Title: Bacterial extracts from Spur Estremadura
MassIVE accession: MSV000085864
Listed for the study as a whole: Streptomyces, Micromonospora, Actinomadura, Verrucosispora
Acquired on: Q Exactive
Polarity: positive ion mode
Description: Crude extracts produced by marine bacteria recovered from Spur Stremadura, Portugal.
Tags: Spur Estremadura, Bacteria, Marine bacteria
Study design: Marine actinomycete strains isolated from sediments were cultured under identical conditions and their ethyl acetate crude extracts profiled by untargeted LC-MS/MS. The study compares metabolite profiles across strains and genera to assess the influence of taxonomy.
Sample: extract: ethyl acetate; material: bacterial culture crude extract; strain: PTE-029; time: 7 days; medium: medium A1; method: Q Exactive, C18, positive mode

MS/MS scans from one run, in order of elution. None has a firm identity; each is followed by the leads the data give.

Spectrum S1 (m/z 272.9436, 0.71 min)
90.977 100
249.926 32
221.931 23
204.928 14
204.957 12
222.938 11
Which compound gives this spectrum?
Reads as inorganic or metal-containing ion. Confidence 0.80.

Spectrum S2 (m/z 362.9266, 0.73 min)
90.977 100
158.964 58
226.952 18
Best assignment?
Reads as inorganic or metal-containing ion. Confidence 0.80.

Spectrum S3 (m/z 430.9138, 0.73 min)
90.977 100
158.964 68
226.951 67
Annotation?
Probably not a sample metabolite as such: salt cluster ion, C6H6O12Na7+. Confidence 0.84.

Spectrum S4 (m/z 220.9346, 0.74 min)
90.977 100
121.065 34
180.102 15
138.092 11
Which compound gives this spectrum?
Not annotated.

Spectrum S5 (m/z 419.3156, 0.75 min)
149.023 100 C8H5O3+
85.102 39 C6H13+
90.977 12
167.034 6 C8H7O4+
Which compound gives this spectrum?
Likely Diisononyl phthalate, CC(C)CCCCCCOC(=O)c1ccccc1C(=O)OCCCCCCC(C)C or a close isomer (C26H42O4, [M+H]+). Confidence 0.85.
Ranked candidates for C26H42O4 [M+H]+: Diisononyl phthalate, CC(C)CCCCCCOC(=O)c1ccccc1C(=O)OCCCCCCC(C)C (0.32) | Bis(3,5,5-trimethylhexyl) phthalate, CC(CCOC(=O)c1ccccc1C(=O)OCCC(C)CC(C)(C)C)CC(C)(C)C (0.04) | not listed (0.64)

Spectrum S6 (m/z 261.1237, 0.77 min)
261.124 100 C14H17N2O3+ (precursor)
197.092 98 C9H13N2O3+ loss of C5H4
120.081 89 C8H10N+ loss of C6H7NO3
86.061 39 C4H8NO+ loss of C10H9NO2
141.066 14 C6H9N2O2+ loss of C8H8O
114.055 10 C5H8NO2+ loss of C9H9NO
233.128 10 C13H17N2O2+ loss of CO
110.060 9 C6H8NO+ loss of C8H9NO2
215.118 9 C13H15N2O+ loss of CH2O2
238.042 8
210.047 8
170.069 8
220.033 7
150.091 5 C9H12NO+ loss of C5H5NO2
Annotation?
[M+H]+ of C14H16N2O3; a weak lead is cyclo(Phe-4-Hyp), O=C1C(Cc2ccccc2)N=C(O)C2CC(O)CN12 or something close to it. Confidence 0.57.
Ranked candidates for C14H16N2O3 [M+H]+: cyclo(Phe-4-Hyp), O=C1C(Cc2ccccc2)N=C(O)C2CC(O)CN12 (0.35) | cyclo(-L-Phe-D-6-Hyp), O=C1C(Cc2ccccc2)N=C(O)C2(O)CCCN12 (0.21) | not listed (0.44)

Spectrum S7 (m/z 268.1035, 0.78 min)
136.062 100 C5H6N5+ loss of C5H8O4
152.057 12 C5H6N5O+ loss of C5H8O3
268.104 11 C10H14N5O4+ (precursor)
223.963 7
Which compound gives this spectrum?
Tentatively Adenosine, Nc1ncnc2c1ncn2C1OC(CO)C(O)C1O (C10H13N5O4, [M+H]+). Confidence 0.64.
Ranked candidates for C10H13N5O4 [M+H]+: Adenosine, Nc1ncnc2c1ncn2C1OC(CO)C(O)C1O (0.64) | not listed (0.36)

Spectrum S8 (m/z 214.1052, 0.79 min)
214.105 100 C8H17NNaO4+ (precursor)
132.102 63 C6H14NO2+ loss of C2H3NaO2
128.951 29
146.961 15
105.935 5
149.961 5
113.964 3
172.977 3
Annotation?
Ion formula probably C8H17NNaO4+. Confidence 0.68.
Ranked candidates for C8H17NO4 [M+Na]+: 2-[bis(2-hydroxyethyl)amino]ethyl acetate, CC(=O)OCCN(CCO)CCO (0.49) | not listed (0.51)

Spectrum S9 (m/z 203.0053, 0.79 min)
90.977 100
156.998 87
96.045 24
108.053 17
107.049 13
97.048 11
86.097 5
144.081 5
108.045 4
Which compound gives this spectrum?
Not annotated.

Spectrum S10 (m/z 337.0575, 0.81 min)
159.028 100 C5H4N4NaO+ loss of C6H10O4S
337.057 27 C11H14N4NaO5S+ (precursor)
187.023 26 C6H4N4NaO2+ loss of C5H10O3S
273.059 11 C10H10N4NaO4+ loss of CH4OS
174.039 11 C6H8NO5+ loss of C5H6N3NaS
137.046 8 C5H5N4O+
309.006 7
175.043 6 C7H11O3S+ loss of C4H3N4NaO2
152.057 6
269.013 5
87.045 4 C4H7O2+
335.006 4
Best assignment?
C11H14N4NaO5S+; most likely C11H14N4O5S as [M+Na]+. No structure assigned. This ion alone may not settle the call. Confidence 0.88.

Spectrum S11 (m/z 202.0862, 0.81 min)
107.049 100 C7H7O+ loss of C5H5NO
96.045 98 C5H6NO+ loss of C7H6O
123.079 15
Best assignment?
Ion formula probably C12H12NO2+. Confidence 0.62.
Ranked candidates for C12H11NO2 [M+H]+: 2-(pyridin-2-yloxymethyl)phenol, Oc1ccccc1COc1ccccn1 (in silico) (0.12) | not listed (0.88)

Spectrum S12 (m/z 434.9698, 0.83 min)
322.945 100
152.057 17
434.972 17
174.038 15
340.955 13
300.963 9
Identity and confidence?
Reads as inorganic or metal-containing ion. Confidence 0.80.

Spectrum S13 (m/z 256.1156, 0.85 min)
256.115 100 C10H19NNaO5+ (precursor)
174.112 87 C8H16NO3+ loss of C2H3NaO2
87.045 38 C4H7O2+ loss of C6H12NNaO3
214.997 8
111.044 5 C6H7O2+ loss of C4H12NNaO3
187.003 5
84.960 4
88.076 4 C4H10NO+ loss of C6H9NaO4
Best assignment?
Tentatively 2-[2-acetyloxyethyl(2-hydroxyethyl)amino]ethyl acetate, CC(=O)OCCN(CCO)CCOC(C)=O (C10H19NO5, [M+Na]+). Class: Carboxylic acids and derivatives. This ion alone may not settle the call. Confidence 0.59.

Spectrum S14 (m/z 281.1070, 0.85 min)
281.107 100 C12H17N4O2S+ (precursor)
123.079 61 C6H9N3+•
122.071 27 C6H8N3+ loss of C6H9NO2S
165.077 9 C7H9N4O+ loss of C5H8OS
81.045 5 C4H5N2+
225.991 4
137.046 4 C5H5N4O+ loss of C7H12OS
249.118 3
187.003 2
Which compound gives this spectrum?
Tentatively Cc1ncc(Cn2c(C)c(CCO)sc2=O)c(N)n1 (C12H16N4O2S, [M+H]+). Confidence 0.64.
Ranked candidates for C12H16N4O2S [M+H]+: Cc1ncc(Cn2c(C)c(CCO)sc2=O)c(N)n1 (0.64) | not listed (0.36)

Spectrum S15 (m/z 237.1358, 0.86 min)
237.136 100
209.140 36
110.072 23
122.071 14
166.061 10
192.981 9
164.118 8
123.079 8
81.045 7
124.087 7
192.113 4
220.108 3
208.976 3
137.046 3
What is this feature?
Losses from the precursor: CH3NO to 192.113. Tentative formulas, best first: C11H17N4O2+ (score 0.71, explains 82%). Under C11H17N4O2+: fragment formulas: 220.108 C11H14N3O2+, 209.140 C10H17N4O+, 192.113 C10H14N3O+, 166.061 C7H8N3O2+, 164.118 C9H14N3+, 137.046 C5H5N4O+, 124.087 C6H10N3+, 122.071 C6H8N3+, 110.072 C5H8N3+, 81.045 C4H5N2+.
